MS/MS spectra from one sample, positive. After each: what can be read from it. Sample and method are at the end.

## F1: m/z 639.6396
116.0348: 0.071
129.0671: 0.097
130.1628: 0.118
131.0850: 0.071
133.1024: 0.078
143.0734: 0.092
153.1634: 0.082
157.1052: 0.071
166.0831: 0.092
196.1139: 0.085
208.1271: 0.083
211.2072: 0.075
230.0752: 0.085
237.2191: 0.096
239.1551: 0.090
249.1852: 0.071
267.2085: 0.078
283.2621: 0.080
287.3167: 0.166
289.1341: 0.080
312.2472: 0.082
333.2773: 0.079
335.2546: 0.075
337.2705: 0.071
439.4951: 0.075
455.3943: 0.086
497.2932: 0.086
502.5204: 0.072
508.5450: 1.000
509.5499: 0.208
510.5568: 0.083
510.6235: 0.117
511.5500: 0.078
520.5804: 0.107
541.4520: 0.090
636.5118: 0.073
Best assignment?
Candidate ion formulas, none certain: C40H83N2O3+ (score 0.18, explains 47%). Small ions: 153.1634 C11H21+, 131.0850 C10H11+. Eluted at 622 s.

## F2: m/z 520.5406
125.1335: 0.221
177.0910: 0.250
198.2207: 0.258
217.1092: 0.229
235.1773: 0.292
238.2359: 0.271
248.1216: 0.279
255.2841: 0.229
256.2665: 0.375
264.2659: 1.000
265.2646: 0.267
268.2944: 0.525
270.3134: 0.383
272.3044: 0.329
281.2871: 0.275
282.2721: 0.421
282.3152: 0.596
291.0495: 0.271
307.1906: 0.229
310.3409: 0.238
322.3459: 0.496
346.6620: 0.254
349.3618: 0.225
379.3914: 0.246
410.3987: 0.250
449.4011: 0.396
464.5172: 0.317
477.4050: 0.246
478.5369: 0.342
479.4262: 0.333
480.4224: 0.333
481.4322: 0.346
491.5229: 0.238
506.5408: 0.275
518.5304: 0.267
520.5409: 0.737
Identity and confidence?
Tentative composition C35H70NO+. Some main peaks are unassigned, so the spectrum may be mixed. Eluted at 646 s.

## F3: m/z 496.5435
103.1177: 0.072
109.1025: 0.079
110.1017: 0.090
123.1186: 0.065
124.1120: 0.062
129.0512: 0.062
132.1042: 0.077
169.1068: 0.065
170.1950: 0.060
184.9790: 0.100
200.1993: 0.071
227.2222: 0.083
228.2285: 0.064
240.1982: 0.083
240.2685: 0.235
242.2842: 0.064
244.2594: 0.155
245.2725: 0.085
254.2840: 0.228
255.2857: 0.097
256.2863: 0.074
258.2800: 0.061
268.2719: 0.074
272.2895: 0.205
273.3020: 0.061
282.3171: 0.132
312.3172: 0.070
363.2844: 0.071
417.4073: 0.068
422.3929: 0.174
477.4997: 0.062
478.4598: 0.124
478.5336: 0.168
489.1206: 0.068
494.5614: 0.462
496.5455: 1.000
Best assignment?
Mass differences fit H2O to 478.5336. Small ions: 124.1120 C8H14N+. Eluted at 658 s.

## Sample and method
Sample origin: Homo sapiens
MS platform: maXis
Study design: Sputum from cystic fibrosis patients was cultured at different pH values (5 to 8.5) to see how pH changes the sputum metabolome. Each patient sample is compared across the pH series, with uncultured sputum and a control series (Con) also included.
Sample: dose: pH 5; treatment: culture in medium at set pH; clinical group: cystic fibrosis; material: cystic fibrosis sputum
Project: WinCF pH Experiment Dec 2015
Keywords: Cystic Fibrosis
